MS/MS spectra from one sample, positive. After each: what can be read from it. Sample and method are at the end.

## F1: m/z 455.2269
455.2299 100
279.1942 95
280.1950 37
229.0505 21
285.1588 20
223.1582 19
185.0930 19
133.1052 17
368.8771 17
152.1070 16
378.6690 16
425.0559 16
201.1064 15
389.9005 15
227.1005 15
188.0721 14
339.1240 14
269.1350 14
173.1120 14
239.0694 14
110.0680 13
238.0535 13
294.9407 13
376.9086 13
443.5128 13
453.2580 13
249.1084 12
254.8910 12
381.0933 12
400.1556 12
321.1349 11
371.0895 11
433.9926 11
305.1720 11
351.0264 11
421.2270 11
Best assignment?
Losses from the precursor: C6H8O6 to 279.1942. Fragments with one fitting formula: 152.1070 C9H14NO+. RT = 4.3 min

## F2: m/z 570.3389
570.3384 100 C26H53NO10P+ (precursor)
184.0721 89 C5H15NO4P+
104.1060 58 C5H14NO+
86.0961 22 C5H12N+
534.3165 15 C26H49NO8P+ (loss of 2 H2O)
125.0025 12
452.2419 9
553.3156 9
185.0745 7
516.7416 7
457.2476 7
563.5616 7
403.1530 7
273.1219 6
349.9482 6
358.8678 6
374.2080 6
489.1729 6
259.0727 6 C11H16O5P+
266.0314 6
314.9244 6
552.3255 6
568.3279 6
309.0406 5
105.1026 5
136.9196 5
362.9262 5
498.0948 5
520.9872 5
289.0682 5 C8H18O9P+
267.1053 5
367.2114 5
412.2183 5
498.2025 5
531.2874 5
178.1331 5
Which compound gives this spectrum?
Tentatively the lipid LPC 18:1;O3 (C26H52NO10P, [M+H]+). This scan alone may not settle the call. Estimated probability 0.88. RT = 4.4 min

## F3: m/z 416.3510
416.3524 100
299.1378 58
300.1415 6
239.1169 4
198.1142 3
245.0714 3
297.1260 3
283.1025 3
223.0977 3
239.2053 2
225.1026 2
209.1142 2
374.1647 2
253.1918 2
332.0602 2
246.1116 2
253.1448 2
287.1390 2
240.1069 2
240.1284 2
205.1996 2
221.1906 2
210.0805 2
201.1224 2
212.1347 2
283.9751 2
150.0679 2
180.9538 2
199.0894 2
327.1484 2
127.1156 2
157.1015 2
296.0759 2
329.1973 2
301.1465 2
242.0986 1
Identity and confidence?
Ion formula probably C27H46NO2+. This scan alone may not settle the call. RT = 4.4 min

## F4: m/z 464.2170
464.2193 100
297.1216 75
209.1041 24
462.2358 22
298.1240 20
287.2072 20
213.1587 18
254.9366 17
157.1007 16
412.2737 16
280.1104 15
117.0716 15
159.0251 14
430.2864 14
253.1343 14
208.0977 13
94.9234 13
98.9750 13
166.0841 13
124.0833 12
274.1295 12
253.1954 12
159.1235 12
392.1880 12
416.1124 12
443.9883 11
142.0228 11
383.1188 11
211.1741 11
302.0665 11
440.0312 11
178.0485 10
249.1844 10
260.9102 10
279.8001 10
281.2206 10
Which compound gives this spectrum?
Ion formula probably C26H30N3O5+. This scan alone may not settle the call. RT = 4.7 min

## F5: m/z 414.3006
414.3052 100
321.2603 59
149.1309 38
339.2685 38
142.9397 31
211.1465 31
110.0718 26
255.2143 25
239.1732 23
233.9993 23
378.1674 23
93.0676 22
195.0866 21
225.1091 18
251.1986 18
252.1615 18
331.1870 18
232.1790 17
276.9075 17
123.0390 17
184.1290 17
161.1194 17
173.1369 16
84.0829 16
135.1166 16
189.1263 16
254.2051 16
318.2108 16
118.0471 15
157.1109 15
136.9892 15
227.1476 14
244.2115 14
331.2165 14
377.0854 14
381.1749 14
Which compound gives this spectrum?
Losses from the precursor: C2H5NO2 to 339.2685. Fragments with one fitting formula: 135.1166 C10H15+. RT = 4.7 min

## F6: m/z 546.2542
197.0805 100 C10H13O4+
375.1739 17
335.1852 11 C19H27O5+
509.9831 10
211.9342 9
136.9199 8
152.0796 8
258.7973 8
389.1672 8
136.0520 7
185.0820 7
363.2058 7
223.1625 7
241.1258 7
290.0645 7 C14H12NO6+
315.1142 6
469.1003 6
543.2082 6
110.0724 6
201.1221 6
215.1017 6
527.9927 6
107.0854 6 C8H11+
153.0527 6
109.0971 6
142.0468 6
331.2687 6
452.2686 6
321.1914 6
353.1934 6
427.1738 6 C24H27O7+
450.1930 6
453.2695 6
520.1968 6
121.1002 6 C9H13+
198.0832 6
Which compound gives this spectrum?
Ion formula probably C25H40NO12+. Estimated probability 0.57. RT = 4.7 min

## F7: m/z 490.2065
314.1749 100 C19H24NO3+
229.0862 49 C14H13O3+
490.2111 47 C25H32NO9+ (precursor)
169.0648 30 C12H9O+
488.2997 22
141.0701 12 C11H9+
315.1815 11 C19H25NO3+•
197.0588 10 C13H9O2+
112.0752 8 C6H10NO+
113.0220 6
449.1925 6
170.0678 6
201.0887 6
163.0755 5 C10H11O2+
241.9681 5
218.1360 4
83.0207 4
164.1063 4
470.2747 4
455.2234 4
314.1020 4
355.8863 4
397.0779 4
140.9483 4
290.9246 4
403.9582 4
365.2351 3
105.0429 3
142.0743 3
196.8801 3
254.9581 3
265.0738 3
486.4578 3
123.1196 3
198.0693 3
316.1779 3
Best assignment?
C25H32NO9+; most likely C25H31NO9 as [M+H]+. No structure assigned. Likely class: Organooxygen compounds. Estimated probability 0.83. RT = 4.9 min.
Ranked candidates for C25H31NO9 [M+H]+: 0.12 COc1cc(C=CC=CC=CC(=O)N2CCCCC2)ccc1OC1OC(C(=O)O)C(O)C(O)C1O (in silico) | 0.88 other

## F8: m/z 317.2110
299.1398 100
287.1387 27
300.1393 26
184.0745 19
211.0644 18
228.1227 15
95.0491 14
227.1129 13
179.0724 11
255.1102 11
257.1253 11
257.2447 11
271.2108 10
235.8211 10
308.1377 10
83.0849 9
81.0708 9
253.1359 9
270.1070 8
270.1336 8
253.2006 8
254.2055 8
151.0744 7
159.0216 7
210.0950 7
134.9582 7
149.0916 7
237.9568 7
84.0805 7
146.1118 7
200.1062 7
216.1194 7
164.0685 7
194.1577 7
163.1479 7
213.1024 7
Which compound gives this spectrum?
Ion formula probably C20H29O3+. Much of the strong signal is not assigned to this ion. RT = 4.9 min

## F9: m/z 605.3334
357.1804 100 C20H25N2O4+
358.1874 34 C20H26N2O4+•
605.3286 33 C34H45N4O6+ (precursor)
211.1178 22
184.0718 17 C7H10N3O3+
359.1843 14
299.0283 11
225.1348 11 C10H17N4O2+
481.2572 9 C29H37O6+
487.9024 9
603.2857 9
311.9632 8
225.1638 8 C17H21+
231.1504 8
270.1362 8
159.0737 8
361.1451 8
300.2502 8
370.9055 8
417.1727 8
420.2250 8
469.2562 8
551.0104 8
233.0902 7
319.1148 7
332.8600 7
341.0685 7
237.0578 7
251.1650 7
348.9000 7
420.1660 7
197.1165 7 C11H17O3+
299.9603 7
432.2757 7
603.3319 7
175.1485 7 C13H19+
Which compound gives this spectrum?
C34H45N4O6+; most likely C34H44N4O6 as [M+H]+. No structure assigned. Likely class: Tetrapyrroles and derivatives. This scan alone may not settle the call. Estimated probability 0.72. RT = 4.9 min.
Ranked candidates for C34H44N4O6 [M+H]+: 0.10 C=CC1=C(C)C(Cc2[nH]c(CC3N=C(CC4NC(=O)C(C)C4=CC)C(C)=C3CCC(=O)O)c(CCC(=O)OC)c2C)NC1=O | 0.90 other

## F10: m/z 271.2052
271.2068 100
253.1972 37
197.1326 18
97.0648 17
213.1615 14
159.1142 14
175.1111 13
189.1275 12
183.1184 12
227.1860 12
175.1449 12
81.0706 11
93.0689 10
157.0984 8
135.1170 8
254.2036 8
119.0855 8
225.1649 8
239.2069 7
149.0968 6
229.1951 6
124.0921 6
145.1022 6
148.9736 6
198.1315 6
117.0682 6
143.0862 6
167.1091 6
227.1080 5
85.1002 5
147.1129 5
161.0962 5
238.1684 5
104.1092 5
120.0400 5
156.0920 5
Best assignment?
The ion is C19H27O+. RT = 5.0 min

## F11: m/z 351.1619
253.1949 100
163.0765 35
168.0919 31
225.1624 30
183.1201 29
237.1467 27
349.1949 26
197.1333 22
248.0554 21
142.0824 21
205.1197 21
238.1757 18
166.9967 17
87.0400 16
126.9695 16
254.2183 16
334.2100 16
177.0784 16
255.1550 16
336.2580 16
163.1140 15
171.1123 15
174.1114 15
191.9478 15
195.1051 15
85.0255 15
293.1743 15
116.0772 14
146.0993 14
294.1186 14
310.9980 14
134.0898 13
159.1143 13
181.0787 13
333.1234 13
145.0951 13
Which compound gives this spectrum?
Ion formula probably C19H27O4S+. RT = 5.0 min

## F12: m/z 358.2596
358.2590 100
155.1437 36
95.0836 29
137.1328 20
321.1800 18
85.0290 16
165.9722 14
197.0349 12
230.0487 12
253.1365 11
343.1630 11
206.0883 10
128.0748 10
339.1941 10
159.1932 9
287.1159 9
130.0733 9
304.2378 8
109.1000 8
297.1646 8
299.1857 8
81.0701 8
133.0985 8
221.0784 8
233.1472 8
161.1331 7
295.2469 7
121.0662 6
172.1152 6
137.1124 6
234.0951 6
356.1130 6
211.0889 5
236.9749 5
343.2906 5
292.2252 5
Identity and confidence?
Ion formula probably C19H36NO5+. This scan alone may not settle the call. RT = 5.1 min

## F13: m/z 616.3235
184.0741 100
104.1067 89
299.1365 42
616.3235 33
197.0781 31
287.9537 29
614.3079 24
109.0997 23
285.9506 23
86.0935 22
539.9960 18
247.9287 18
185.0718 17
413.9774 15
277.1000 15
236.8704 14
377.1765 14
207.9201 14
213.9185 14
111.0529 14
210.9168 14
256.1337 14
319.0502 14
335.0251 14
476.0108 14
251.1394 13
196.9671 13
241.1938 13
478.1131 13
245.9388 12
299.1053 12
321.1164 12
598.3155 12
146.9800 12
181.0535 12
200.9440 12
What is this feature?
Ion formula probably C30H51NO10P+. RT = 5.2 min

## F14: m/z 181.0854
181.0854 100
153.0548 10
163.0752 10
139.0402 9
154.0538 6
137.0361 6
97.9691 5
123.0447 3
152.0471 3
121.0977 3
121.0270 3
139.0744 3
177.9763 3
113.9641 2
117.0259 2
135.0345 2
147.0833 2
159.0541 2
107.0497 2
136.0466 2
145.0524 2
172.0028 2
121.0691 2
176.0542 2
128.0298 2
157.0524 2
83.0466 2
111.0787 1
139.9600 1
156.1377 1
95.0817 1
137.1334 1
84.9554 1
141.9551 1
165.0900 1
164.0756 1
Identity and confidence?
Ion formula probably C10H13O3+. RT = 5.2 min

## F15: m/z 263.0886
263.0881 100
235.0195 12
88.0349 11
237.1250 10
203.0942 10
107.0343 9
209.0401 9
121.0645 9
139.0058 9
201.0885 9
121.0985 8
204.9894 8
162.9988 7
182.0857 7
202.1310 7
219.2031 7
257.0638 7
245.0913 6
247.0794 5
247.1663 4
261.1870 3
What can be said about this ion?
Ion formula probably C12H16NaO5+. This scan alone may not settle the call. RT = 5.2 min

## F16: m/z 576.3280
184.0728 100 C5H15NO4P+
558.3090 24
540.3058 15 C28H47NO7P+ (loss of 2 H2O)
104.1077 13 C5H14NO+
408.1773 11 C17H31NO8P+
556.3042 8
185.0773 8
574.3156 7
541.3172 7
559.3258 7
558.2382 5
124.9973 4
390.1643 4
573.4984 4
209.0123 4
184.0288 4
560.3234 4
253.1088 3
400.8494 3
385.2374 3
357.2118 3
557.3055 3
86.0948 3
467.7458 3
157.0172 3
159.1167 3
327.1811 3
473.5498 3
541.2904 3
285.0645 3
518.7100 3
301.1447 3
352.3468 3
149.1237 3
229.1477 3
387.2011 3
Annotation?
Tentatively the lipid LPC 20:4;O2 (C28H50NO9P, [M+H]+). This scan alone may not settle the call. Estimated probability 0.67. RT = 5.3 min

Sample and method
Source: Homo sapiens
Acquired on: maXis 4G
Preparation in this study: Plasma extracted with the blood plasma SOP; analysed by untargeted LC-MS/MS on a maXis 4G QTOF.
Clinical group: healthy
Material: blood plasma
Title: Nobel twin study blood plasma
Tags: blood, serum, twins, NAFLD, Cirrhosis
